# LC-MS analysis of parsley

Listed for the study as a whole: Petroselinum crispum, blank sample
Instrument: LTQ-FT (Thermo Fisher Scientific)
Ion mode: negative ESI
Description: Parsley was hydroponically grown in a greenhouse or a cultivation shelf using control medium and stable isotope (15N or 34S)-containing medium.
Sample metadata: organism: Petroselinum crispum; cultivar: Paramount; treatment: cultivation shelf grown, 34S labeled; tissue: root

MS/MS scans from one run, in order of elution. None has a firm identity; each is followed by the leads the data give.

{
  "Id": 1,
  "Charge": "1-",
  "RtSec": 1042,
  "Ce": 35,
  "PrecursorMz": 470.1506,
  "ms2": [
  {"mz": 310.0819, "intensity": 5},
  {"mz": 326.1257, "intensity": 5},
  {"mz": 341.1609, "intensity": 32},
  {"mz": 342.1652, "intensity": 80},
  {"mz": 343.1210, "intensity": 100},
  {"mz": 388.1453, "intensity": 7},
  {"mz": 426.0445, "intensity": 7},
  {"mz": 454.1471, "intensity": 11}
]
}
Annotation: Not annotated.

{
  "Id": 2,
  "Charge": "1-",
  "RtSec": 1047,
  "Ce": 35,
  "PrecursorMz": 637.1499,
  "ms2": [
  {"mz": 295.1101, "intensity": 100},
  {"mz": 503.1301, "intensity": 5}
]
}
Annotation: Formula candidates: C20H34N2O19P-, score 0.47.

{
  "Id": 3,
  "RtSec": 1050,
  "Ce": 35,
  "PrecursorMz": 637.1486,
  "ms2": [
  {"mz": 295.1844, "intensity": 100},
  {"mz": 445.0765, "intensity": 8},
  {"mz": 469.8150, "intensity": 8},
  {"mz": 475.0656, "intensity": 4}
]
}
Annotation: Formula candidates: C20H34N2O19P-, score 0.20; C32H30O12P-, score 0.12.

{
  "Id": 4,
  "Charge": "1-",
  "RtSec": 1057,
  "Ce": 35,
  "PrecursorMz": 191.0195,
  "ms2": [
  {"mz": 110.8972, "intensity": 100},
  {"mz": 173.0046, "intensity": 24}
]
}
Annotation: Best ion formula, uncertain: C6H7O7-. Some main peaks are unassigned, so the spectrum may be mixed. The spectrum may be mixed.

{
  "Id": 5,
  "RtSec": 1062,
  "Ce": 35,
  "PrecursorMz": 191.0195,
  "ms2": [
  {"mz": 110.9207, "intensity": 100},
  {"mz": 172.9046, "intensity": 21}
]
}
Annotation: Best ion formula, uncertain: C6H7O7-. A better scan would help confirm this. Some main peaks are unassigned, so the spectrum may be mixed.

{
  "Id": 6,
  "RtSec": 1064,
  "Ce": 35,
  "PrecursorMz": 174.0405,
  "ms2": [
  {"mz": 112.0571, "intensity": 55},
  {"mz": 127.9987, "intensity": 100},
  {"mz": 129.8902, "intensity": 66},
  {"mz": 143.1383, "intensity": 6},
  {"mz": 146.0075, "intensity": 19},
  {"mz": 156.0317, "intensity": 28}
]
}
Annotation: Composition C6H8NO5-; not identified further. Some main peaks are unassigned, so the spectrum may be mixed.

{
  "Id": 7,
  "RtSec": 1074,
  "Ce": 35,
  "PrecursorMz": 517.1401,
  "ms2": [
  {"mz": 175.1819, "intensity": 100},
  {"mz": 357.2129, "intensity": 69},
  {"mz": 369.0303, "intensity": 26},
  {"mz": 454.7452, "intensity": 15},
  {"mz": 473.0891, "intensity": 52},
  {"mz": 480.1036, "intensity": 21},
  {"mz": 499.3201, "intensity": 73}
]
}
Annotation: Best ion formula, uncertain: C18H29O17-. A better scan would help confirm this. Some main peaks are unassigned, so the spectrum may be mixed.

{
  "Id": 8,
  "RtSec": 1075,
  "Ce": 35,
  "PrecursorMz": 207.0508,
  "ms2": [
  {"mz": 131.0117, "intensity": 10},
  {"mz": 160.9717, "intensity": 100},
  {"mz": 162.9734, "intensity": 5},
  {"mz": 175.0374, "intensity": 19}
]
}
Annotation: Best ion formula, uncertain: C7H11O7-. A better scan would help confirm this. Some main peaks are unassigned, so the spectrum may be mixed.

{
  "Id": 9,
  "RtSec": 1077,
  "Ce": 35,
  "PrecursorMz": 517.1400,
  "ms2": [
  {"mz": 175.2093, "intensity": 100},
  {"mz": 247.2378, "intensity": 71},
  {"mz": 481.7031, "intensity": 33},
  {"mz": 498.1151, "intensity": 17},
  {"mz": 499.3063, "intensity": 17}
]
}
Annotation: Best ion formula, uncertain: C18H29O17-. A better scan would help confirm this. Some main peaks are unassigned, so the spectrum may be mixed.

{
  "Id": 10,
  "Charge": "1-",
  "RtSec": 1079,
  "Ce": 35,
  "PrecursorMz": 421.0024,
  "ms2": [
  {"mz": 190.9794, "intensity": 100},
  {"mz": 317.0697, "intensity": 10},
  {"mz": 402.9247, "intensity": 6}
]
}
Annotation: Likely inorganic or metal-containing ion.

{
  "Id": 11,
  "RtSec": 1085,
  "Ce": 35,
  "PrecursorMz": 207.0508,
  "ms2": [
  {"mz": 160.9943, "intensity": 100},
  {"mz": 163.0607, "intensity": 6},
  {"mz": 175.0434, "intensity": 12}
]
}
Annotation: Best ion formula, uncertain: C7H11O7-. Some main peaks are unassigned, so the spectrum may be mixed. The spectrum may be mixed.

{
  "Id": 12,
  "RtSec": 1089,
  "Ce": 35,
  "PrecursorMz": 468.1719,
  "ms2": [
  {"mz": 157.1270, "intensity": 11},
  {"mz": 241.9752, "intensity": 5},
  {"mz": 300.0779, "intensity": 10},
  {"mz": 339.1942, "intensity": 100, "ion": "C18H23N6O-"},
  {"mz": 350.1438, "intensity": 4},
  {"mz": 377.4015, "intensity": 5},
  {"mz": 424.2448, "intensity": 24},
  {"mz": 449.7273, "intensity": 7}
]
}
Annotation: [M-H]- of C23H25ClFN7O; best candidate, uncertain: Gandotinib, Cc1cc(Nc2cc(CN3CCOCC3)c3nc(C)c(Cc4ccc(Cl)cc4F)n3n2)n[nH]1.

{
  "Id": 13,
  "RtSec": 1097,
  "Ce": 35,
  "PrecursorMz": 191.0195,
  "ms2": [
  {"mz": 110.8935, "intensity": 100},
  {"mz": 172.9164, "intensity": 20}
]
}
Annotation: Composition C6H7O7-; not identified further. A better scan would help confirm this. Some main peaks are unassigned, so the spectrum may be mixed.

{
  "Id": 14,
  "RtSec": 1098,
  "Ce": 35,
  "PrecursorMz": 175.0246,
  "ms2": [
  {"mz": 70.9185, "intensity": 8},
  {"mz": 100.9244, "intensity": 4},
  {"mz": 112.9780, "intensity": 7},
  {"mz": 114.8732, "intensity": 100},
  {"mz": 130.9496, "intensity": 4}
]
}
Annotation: Best ion formula, uncertain: C6H7O6-. Some main peaks are unassigned, so the spectrum may be mixed.

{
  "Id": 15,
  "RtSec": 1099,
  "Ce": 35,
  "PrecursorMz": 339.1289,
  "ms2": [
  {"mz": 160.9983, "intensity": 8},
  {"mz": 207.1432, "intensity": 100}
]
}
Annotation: Best ion formula, uncertain: C13H23O10-. This ion alone may not settle the call. Some main peaks are unassigned, so the spectrum may be mixed.

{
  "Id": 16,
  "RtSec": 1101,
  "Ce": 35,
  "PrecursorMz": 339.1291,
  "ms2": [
  {"mz": 160.8924, "intensity": 9},
  {"mz": 207.0877, "intensity": 100, "ion": "C8H15O6-"}
]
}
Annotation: Best ion formula, uncertain: C13H23O10-.

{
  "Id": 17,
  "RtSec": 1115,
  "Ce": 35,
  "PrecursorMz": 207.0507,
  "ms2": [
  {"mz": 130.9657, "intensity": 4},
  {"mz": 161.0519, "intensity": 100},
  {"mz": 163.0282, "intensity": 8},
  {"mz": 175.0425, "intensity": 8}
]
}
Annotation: Best ion formula, uncertain: C7H11O7-. A better scan would help confirm this. Some main peaks are unassigned, so the spectrum may be mixed.

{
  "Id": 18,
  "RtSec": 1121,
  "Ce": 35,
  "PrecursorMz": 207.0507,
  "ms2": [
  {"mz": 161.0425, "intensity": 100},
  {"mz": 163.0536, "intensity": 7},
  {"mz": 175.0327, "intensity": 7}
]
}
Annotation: Best ion formula, uncertain: C7H11O7-.

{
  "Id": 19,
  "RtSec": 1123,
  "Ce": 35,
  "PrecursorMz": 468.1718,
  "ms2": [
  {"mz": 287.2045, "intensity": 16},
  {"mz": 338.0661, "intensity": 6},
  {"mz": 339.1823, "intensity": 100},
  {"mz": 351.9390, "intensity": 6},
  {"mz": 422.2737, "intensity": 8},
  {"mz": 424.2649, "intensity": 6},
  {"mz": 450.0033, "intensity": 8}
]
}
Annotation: Formula candidates: C19H34NO8S2-, score 0.12.

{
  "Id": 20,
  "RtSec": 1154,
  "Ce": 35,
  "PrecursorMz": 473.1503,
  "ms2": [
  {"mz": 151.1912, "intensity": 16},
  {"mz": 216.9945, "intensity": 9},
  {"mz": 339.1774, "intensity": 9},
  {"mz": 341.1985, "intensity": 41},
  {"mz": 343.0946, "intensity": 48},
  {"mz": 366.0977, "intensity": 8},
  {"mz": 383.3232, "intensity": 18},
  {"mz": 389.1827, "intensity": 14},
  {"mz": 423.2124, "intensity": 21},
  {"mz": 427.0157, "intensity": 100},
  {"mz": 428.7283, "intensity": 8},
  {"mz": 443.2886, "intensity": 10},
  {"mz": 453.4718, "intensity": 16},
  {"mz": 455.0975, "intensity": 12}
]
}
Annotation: Best ion formula, uncertain: C17H29O15-. A better scan would help confirm this. Some main peaks are unassigned, so the spectrum may be mixed.

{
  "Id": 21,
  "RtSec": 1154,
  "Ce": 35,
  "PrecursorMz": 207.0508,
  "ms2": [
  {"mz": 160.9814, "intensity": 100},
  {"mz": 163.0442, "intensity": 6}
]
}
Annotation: Composition C7H11O7-; not identified further. A better scan would help confirm this. Some main peaks are unassigned, so the spectrum may be mixed. The spectrum may be mixed.

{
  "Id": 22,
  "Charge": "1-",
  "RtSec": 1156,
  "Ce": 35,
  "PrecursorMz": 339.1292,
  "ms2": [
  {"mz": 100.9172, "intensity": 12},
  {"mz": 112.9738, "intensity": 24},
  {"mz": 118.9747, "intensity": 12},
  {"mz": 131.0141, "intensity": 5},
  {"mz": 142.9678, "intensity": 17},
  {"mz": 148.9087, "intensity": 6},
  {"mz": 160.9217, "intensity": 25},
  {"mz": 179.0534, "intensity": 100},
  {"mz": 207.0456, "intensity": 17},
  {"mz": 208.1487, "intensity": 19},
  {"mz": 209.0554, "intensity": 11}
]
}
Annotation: Composition C13H23O10-; not identified further. A better scan would help confirm this. Some main peaks are unassigned, so the spectrum may be mixed.

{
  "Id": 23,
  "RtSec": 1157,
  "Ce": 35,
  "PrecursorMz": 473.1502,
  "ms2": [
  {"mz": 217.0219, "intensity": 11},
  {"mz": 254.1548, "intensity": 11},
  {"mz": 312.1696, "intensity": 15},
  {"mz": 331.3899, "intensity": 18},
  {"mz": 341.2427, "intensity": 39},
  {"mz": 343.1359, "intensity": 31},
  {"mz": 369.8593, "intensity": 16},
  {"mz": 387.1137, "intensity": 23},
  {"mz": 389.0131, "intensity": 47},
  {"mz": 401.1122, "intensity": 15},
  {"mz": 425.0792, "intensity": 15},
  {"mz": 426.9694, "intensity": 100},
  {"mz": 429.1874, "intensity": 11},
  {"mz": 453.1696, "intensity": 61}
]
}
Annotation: Best ion formula, uncertain: C17H29O15-. A better scan would help confirm this. Some main peaks are unassigned, so the spectrum may be mixed.

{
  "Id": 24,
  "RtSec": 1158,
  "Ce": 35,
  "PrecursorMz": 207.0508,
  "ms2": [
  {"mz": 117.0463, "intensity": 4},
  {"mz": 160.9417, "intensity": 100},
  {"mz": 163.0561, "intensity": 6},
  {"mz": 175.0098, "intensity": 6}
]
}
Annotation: Best ion formula, uncertain: C7H11O7-. Some main peaks are unassigned, so the spectrum may be mixed.

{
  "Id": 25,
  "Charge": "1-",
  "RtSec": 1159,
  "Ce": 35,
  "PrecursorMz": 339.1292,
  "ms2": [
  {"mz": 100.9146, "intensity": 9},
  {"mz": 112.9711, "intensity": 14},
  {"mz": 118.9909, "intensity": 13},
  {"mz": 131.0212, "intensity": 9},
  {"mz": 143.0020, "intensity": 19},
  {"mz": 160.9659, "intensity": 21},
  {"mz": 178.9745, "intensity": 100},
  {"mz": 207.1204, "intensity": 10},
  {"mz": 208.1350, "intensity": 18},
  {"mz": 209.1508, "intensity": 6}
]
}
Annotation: Composition C13H23O10-; not identified further. A better scan would help confirm this. Some main peaks are unassigned, so the spectrum may be mixed.

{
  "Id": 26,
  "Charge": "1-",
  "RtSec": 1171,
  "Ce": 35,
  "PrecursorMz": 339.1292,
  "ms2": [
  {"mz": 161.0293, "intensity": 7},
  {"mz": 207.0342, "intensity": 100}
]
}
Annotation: Composition C13H23O10-; not identified further. A better scan would help confirm this.

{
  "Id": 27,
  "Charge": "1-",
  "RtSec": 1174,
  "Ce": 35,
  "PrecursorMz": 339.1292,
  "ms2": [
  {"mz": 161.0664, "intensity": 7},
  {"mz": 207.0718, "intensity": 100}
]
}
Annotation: Composition C13H23O10-; not identified further. A better scan would help confirm this.

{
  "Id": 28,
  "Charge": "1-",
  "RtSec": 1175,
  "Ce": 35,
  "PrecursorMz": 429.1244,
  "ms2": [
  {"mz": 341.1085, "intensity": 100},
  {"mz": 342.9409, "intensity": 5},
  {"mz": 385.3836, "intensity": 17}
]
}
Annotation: Formula candidates: C15H25O14-, score 0.41.

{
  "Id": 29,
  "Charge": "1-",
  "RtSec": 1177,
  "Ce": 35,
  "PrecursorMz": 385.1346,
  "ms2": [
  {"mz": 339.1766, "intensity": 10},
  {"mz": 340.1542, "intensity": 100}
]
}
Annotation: Best ion formula, uncertain: C14H25O12-. This ion alone may not settle the call. Some main peaks are unassigned, so the spectrum may be mixed.
